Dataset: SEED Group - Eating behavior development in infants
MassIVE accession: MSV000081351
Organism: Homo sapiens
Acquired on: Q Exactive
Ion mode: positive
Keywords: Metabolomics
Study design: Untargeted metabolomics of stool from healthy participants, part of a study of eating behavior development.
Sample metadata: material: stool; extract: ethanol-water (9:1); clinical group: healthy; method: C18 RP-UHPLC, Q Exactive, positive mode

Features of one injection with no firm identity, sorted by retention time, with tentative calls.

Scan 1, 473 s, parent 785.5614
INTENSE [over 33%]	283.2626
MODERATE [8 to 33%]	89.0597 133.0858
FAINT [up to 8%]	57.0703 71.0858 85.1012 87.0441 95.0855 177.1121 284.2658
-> Likely CCCCCCCCCCCCCCCC(=O)OCCOCCOCCOCCOCCOCCOCCOCCOCCOCCOCCOCCO or a close isomer (C40H80O14, [M+H]+).
Structure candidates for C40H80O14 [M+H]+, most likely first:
CCCCCCCCCCCCCCCC(=O)OCCOCCOCCOCCOCCOCCOCCOCCOCCOCCOCCOCCO, p=72%
none of these, p=28%
Peak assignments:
89.0597: C4H9O2+
283.2626: C18H35O2+

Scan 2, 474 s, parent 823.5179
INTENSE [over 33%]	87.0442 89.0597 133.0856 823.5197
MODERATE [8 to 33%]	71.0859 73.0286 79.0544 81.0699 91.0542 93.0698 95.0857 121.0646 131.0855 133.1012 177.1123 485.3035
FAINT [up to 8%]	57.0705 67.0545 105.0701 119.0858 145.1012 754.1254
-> [M+K]+ of C40H80O14; a weak lead is CCCCCCCCCCCCCCCC(=O)OCCOCCOCCOCCOCCOCCOCCOCCOCCOCCOCCOCCO or something close to it. This ion alone may not settle the call.
Peak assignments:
57.0705: C4H9+
67.0545: C5H7+
71.0859: C5H11+
73.0286: C3H5O2+
79.0544: C6H7+
81.0699: C6H9+
87.0442: C4H7O2+
89.0597: C4H9O2+
91.0542: C7H7+
93.0698: C7H9+
95.0857: C7H11+
105.0701: C8H9+
119.0858: C9H11+
121.0646: C8H9O+
131.0855: C10H11+
145.1012: C11H13+
177.1123: C8H17O4+
823.5197: C40H80KO14+ precursor

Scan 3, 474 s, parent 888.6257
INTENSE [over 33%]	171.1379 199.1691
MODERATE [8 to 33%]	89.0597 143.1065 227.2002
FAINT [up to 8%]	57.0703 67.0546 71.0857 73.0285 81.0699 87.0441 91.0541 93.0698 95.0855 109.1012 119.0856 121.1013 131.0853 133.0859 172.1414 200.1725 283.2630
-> C44H90NO16+; most likely C44H86O16 as [M+NH4]+. No structure assigned.
Peak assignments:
57.0703: C4H9+
71.0857: C5H11+
81.0699: C6H9+
87.0441: C4H7O2+
89.0597: C4H9O2+
95.0855: C7H11+
143.1065: C8H15O2+
171.1379: C10H19O2+
199.1691: C12H23O2+
227.2002: C14H27O2+

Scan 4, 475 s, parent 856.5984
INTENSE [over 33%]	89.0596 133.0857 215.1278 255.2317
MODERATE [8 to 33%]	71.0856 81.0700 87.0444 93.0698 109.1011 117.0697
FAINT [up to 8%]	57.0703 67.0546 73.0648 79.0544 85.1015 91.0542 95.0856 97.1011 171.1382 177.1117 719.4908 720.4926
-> C43H86NO15+; most likely C43H82O15 as [M+NH4]+. No structure assigned.
Structure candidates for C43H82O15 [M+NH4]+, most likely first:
CCCCCCCCCCCCCC(=O)OCCOCCOCCOCCOCCOCCOCCOCCOCCOCCOC(=O)CCCCCCCC(=O)O (in silico), p=13%
none of these, p=87%
Peak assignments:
57.0703: C4H9+
67.0546: C5H7+
71.0856: C5H11+
73.0648: C4H9O+
79.0544: C6H7+
81.0700: C6H9+
85.1015: C6H13+
87.0444: C4H7O2+
89.0596: C4H9O2+
91.0542: C7H7+
93.0698: C7H9+
95.0856: C7H11+
97.1011: C7H13+
109.1011: C8H13+
117.0697: C9H9+
171.1382: C10H19O2+
177.1117: C8H17O4+
215.1278: C11H19O4+
255.2317: C16H31O2+

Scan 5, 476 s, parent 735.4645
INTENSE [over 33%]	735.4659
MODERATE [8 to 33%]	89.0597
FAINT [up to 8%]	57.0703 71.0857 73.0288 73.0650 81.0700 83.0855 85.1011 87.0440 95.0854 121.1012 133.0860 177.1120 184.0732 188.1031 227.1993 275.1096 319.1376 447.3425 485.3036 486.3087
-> Fragments with one fitting formula: 121.1012 C9H13+, 95.0854 C7H11+, 89.0597 C4H9O2+, 87.0440 C4H7O2+, 85.1011 C6H13+, 83.0855 C6H11+, 81.0700 C6H9+, 73.0650 C4H9O+, 73.0288 C3H5O2+, 71.0857 C5H11+, 57.0703 C4H9+.

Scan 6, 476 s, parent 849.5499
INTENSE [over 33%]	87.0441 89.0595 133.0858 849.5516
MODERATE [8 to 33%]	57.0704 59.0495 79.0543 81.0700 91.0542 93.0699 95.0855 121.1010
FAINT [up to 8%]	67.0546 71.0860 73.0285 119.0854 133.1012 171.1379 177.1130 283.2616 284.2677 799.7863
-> Fragments with one fitting formula: 171.1379 C10H19O2+, 121.1010 C9H13+, 119.0854 C9H11+, 95.0855 C7H11+, 93.0699 C7H9+, 91.0542 C7H7+, 89.0595 C4H9O2+, 87.0441 C4H7O2+, 81.0700 C6H9+, 79.0543 C6H7+, 73.0285 C3H5O2+, 71.0860 C5H11+, 67.0546 C5H7+, 59.0495 C3H7O+, 57.0704 C4H9+.

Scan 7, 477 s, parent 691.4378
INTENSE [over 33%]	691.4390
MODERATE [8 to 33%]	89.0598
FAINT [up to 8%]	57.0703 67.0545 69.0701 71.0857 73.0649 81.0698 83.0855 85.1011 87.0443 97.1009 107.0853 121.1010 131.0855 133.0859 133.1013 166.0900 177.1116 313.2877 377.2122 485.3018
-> Fragments with one fitting formula: 131.0855 C10H11+, 121.1010 C9H13+, 107.0853 C8H11+, 97.1009 C7H13+, 89.0598 C4H9O2+, 87.0443 C4H7O2+, 85.1011 C6H13+, 83.0855 C6H11+, 81.0698 C6H9+, 73.0649 C4H9O+, 71.0857 C5H11+, 69.0701 C5H9+, 67.0545 C5H7+, 57.0703 C4H9+.

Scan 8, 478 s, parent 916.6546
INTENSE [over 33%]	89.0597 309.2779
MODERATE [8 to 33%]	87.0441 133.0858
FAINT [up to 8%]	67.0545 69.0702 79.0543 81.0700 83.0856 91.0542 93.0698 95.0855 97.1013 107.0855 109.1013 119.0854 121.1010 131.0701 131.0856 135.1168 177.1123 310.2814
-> Likely CCCCCCCCC=CCCCCCCCC(=O)OCCOCCOCCOCCOCCOCCOCCOCCOCCOCCOCCOCCOCCOCCO or a close isomer (C46H90O16, [M+NH4]+).
Structure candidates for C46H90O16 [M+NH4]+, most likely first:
CCCCCCCCC=CCCCCCCCC(=O)OCCOCCOCCOCCOCCOCCOCCOCCOCCOCCOCCOCCOCCOCCO, p=72%
none of these, p=28%
Peak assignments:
67.0545: C5H7+
69.0702: C5H9+
81.0700: C6H9+
87.0441: C4H7O2+
89.0597: C4H9O2+
91.0542: C7H7+
93.0698: C7H9+
95.0855: C7H11+
177.1123: C8H17O4+
309.2779: C20H37O2+

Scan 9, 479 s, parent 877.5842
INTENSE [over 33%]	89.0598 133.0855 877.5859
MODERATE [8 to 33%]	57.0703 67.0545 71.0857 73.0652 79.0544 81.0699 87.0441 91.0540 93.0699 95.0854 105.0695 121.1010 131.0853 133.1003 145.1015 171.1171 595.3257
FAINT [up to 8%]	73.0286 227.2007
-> Best ion formula, uncertain: C44H86NaO15+. This ion alone may not settle the call.
Peak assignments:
57.0703: C4H9+
67.0545: C5H7+
71.0857: C5H11+
73.0286: C3H5O2+
73.0652: C4H9O+
79.0544: C6H7+
81.0699: C6H9+
87.0441: C4H7O2+
89.0598: C4H9O2+
91.0540: C7H7+
93.0699: C7H9+
95.0854: C7H11+
105.0695: C8H9+
121.1010: C9H13+
131.0853: C10H11+
145.1015: C11H13+
171.1171: C13H15+
227.2007: C14H27O2+
877.5859: C44H86NaO15+ precursor

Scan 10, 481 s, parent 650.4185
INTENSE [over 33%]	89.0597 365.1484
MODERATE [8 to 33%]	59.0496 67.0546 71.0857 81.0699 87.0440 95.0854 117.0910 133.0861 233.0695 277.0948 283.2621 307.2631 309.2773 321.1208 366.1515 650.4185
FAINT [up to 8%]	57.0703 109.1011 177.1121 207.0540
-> Fragments with one fitting formula: 117.0910 C6H13O2+, 95.0854 C7H11+, 89.0597 C4H9O2+, 87.0440 C4H7O2+, 81.0699 C6H9+, 71.0857 C5H11+, 67.0546 C5H7+, 59.0496 C3H7O+, 57.0703 C4H9+.

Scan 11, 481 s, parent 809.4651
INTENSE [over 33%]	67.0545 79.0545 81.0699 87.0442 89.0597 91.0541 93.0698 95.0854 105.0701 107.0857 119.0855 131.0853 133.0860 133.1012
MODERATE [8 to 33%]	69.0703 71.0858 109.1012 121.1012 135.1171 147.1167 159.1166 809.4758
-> Fragments with one fitting formula: 159.1166 C12H15+, 147.1167 C11H15+, 135.1171 C10H15+, 131.0853 C10H11+, 121.1012 C9H13+, 119.0855 C9H11+, 109.1012 C8H13+, 107.0857 C8H11+, 105.0701 C8H9+, 95.0854 C7H11+, 93.0698 C7H9+, 91.0541 C7H7+, 89.0597 C4H9O2+, 87.0442 C4H7O2+, 81.0699 C6H9+, 79.0545 C6H7+, 71.0858 C5H11+, 69.0703 C5H9+, 67.0545 C5H7+. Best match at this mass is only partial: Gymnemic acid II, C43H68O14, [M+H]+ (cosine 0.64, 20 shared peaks).

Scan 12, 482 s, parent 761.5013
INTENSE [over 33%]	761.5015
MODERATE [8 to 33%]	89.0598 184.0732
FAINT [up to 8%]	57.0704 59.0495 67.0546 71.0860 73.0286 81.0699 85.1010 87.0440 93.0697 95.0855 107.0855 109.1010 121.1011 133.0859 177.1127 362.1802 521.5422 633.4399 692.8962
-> Fragments with one fitting formula: 121.1011 C9H13+, 109.1010 C8H13+, 107.0855 C8H11+, 95.0855 C7H11+, 93.0697 C7H9+, 89.0598 C4H9O2+, 87.0440 C4H7O2+, 85.1010 C6H13+, 81.0699 C6H9+, 73.0286 C3H5O2+, 71.0860 C5H11+, 67.0546 C5H7+, 59.0495 C3H7O+, 57.0704 C4H9+.

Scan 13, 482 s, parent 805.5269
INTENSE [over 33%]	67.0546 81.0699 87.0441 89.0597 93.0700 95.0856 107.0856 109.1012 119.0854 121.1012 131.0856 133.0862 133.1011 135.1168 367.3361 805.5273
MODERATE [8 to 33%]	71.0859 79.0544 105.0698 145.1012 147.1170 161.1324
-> [M+Na]+ of C40H78O14; a weak lead is CCCCCCCCCCCC(=O)OCCOCCOCCOCCOCCOCCOCCOCCOCCOCCOCCOC(=O)CCCCC or something close to it. This ion alone may not settle the call.
Peak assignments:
67.0546: C5H7+
71.0859: C5H11+
79.0544: C6H7+
81.0699: C6H9+
87.0441: C4H7O2+
89.0597: C4H9O2+
93.0700: C7H9+
95.0856: C7H11+
105.0698: C8H9+
107.0856: C8H11+
109.1012: C8H13+
119.0854: C9H11+
121.1012: C9H13+
131.0856: C10H11+
135.1168: C10H15+
145.1012: C11H13+
147.1170: C11H15+
161.1324: C12H17+
367.3361: C27H43+
805.5273: C40H78NaO14+ precursor

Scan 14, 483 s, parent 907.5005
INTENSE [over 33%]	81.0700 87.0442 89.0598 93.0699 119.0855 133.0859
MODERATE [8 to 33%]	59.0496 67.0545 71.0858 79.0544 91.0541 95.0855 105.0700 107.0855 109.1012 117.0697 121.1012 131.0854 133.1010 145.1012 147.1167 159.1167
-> Fragments with one fitting formula: 159.1167 C12H15+, 147.1167 C11H15+, 145.1012 C11H13+, 131.0854 C10H11+, 121.1012 C9H13+, 119.0855 C9H11+, 117.0697 C9H9+, 109.1012 C8H13+, 107.0855 C8H11+, 105.0700 C8H9+, 95.0855 C7H11+, 93.0699 C7H9+, 91.0541 C7H7+, 89.0598 C4H9O2+, 87.0442 C4H7O2+, 81.0700 C6H9+, 79.0544 C6H7+, 71.0858 C5H11+, 67.0545 C5H7+, 59.0496 C3H7O+.

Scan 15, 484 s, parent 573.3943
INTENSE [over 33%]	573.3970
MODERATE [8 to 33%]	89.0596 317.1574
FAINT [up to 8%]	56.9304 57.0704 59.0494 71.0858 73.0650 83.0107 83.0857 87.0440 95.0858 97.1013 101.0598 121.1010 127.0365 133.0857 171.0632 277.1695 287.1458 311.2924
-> Fragments with one fitting formula: 121.1010 C9H13+, 101.0598 C5H9O2+, 97.1013 C7H13+, 95.0858 C7H11+, 89.0596 C4H9O2+, 87.0440 C4H7O2+, 83.0857 C6H11+, 73.0650 C4H9O+, 71.0858 C5H11+, 59.0494 C3H7O+, 57.0704 C4H9+.

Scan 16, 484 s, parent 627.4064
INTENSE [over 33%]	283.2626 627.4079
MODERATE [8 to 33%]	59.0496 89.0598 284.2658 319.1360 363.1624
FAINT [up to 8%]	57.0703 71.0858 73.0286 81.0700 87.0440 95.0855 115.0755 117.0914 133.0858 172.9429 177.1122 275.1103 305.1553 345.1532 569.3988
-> Best ion formula, uncertain: C32H60NaO10+.
Structure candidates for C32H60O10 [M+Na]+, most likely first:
Tween 80, CCCCCCCCC=CCCCCCCCC(=O)OCCOCC(OCCO)C1OCC(OCCO)C1OCCO, p=14%
CCCCCCCCC=CCCCCCCCC(=O)OCCOCCOCCOCCOCCOCCOCC(=O)O (in silico), p=3%
none of these, p=83%
Peak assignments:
59.0496: C3H7O+
87.0440: C4H7O2+
89.0598: C4H9O2+
95.0855: C7H11+
117.0914: C6H13O2+
283.2626: C18H35O2+
319.1360: C12H24NaO8+
363.1624: C14H28NaO9+
627.4079: C32H60NaO10+ precursor

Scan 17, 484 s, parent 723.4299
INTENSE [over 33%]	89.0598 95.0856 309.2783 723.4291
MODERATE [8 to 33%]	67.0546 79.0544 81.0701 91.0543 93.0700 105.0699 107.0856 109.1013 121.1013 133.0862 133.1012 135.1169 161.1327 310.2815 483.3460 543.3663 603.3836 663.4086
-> Best ion formula, uncertain: C39H63O12+. A better scan would help confirm this.
Peak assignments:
67.0546: C5H7+
79.0544: C6H7+
81.0701: C6H9+
89.0598: C4H9O2+
91.0543: C7H7+
93.0700: C7H9+
95.0856: C7H11+
105.0699: C8H9+
107.0856: C8H11+
109.1013: C8H13+
121.1013: C9H13+
135.1169: C10H15+
161.1327: C12H17+
309.2783: C20H37O2+
483.3460: C31H47O4+
543.3663: C33H51O6+ (loss of C6H12O6)
663.4086: C37H59O10+ (loss of C2H4O2)
723.4291: C39H63O12+ precursor

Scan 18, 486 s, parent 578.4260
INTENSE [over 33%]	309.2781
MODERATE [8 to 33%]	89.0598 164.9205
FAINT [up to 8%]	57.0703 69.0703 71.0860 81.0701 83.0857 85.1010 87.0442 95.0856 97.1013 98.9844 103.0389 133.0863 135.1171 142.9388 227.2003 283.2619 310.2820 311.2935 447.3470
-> Best ion formula, uncertain: C30H60NO9+.
Structure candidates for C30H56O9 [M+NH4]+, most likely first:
CCCCCCCCC=CCCCCCCCC(=O)OCCOCCOCCOCCOCCOCC(=O)O (in silico), p=12%
none of these, p=88%
Peak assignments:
87.0442: C4H7O2+
89.0598: C4H9O2+
95.0856: C7H11+
103.0389: C4H7O3+
309.2781: C20H37O2+

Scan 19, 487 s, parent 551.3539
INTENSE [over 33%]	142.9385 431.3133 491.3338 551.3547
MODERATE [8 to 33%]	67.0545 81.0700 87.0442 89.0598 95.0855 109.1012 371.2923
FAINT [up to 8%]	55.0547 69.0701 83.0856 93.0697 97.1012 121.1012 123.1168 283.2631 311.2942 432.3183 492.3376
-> C29H52NaO8+; most likely C29H52O8 as [M+Na]+. No structure assigned.
Peak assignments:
55.0547: C4H7+
67.0545: C5H7+
69.0701: C5H9+
81.0700: C6H9+
83.0856: C6H11+
87.0442: C4H7O2+
93.0697: C7H9+
95.0855: C7H11+
97.1012: C7H13+
109.1012: C8H13+
121.1012: C9H13+
123.1168: C9H15+
283.2631: C18H35O2+
311.2942: C20H39O2+
371.2923: C23H40NaO2+ (loss of C6H12O6)
431.3133: C25H44NaO4+ (loss of C4H8O4)
491.3338: C27H48NaO6+ (loss of C2H4O2)
551.3547: C29H52NaO8+ precursor

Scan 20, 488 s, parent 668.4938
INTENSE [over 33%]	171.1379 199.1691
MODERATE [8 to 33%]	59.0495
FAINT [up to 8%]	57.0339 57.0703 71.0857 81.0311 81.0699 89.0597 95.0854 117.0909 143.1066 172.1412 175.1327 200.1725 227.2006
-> Tentatively CCCCCCCCCC(=O)OCCOCCOCCOCCOCCOCCOCCOCCOC(=O)CCCCCCC (C34H66O11, [M+NH4]+).
Structure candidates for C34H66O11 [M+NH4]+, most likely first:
CCCCCCCCCC(=O)OCCOCCOCCOCCOCCOCCOCCOCCOC(=O)CCCCCCC, p=52%
CCCCCCCCCC(=O)OCCOCCOCCOCCOCCOCCOCCOCCOC(=O)C(CC)CCCC, p=18%
none of these, p=30%
Peak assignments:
57.0703: C4H9+
59.0495: C3H7O+
171.1379: C10H19O2+
199.1691: C12H23O2+

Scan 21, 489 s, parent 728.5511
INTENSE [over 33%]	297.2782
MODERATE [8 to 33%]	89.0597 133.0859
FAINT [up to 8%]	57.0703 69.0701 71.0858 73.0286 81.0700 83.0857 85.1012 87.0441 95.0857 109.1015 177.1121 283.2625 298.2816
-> C37H78NO12+; most likely C37H74O12 as [M+NH4]+. No structure assigned.
Structure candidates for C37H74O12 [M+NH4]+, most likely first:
CCCCCCCCCCCCCCCCC(=O)OCCOCCOCCOCCOCCOCCOCCOCCOCCOCCO (in silico), p=19%
none of these, p=81%
Peak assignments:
89.0597: C4H9O2+
297.2782: C19H37O2+

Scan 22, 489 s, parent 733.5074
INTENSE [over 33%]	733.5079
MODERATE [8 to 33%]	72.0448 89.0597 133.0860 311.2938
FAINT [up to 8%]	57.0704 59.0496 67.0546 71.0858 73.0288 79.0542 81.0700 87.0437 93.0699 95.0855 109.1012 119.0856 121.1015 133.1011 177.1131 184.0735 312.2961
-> C37H74NaO12+; most likely C37H74O12 as [M+Na]+. No structure assigned. This ion alone may not settle the call.
Peak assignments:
57.0704: C4H9+
59.0496: C3H7O+
67.0546: C5H7+
71.0858: C5H11+
73.0288: C3H5O2+
79.0542: C6H7+
81.0700: C6H9+
87.0437: C4H7O2+
89.0597: C4H9O2+
93.0699: C7H9+
95.0855: C7H11+
109.1012: C8H13+
119.0856: C9H11+
121.1015: C9H13+
177.1131: C8H17O4+
184.0735: C9H12O4+•
311.2938: C20H39O2+
733.5079: C37H74NaO12+ precursor
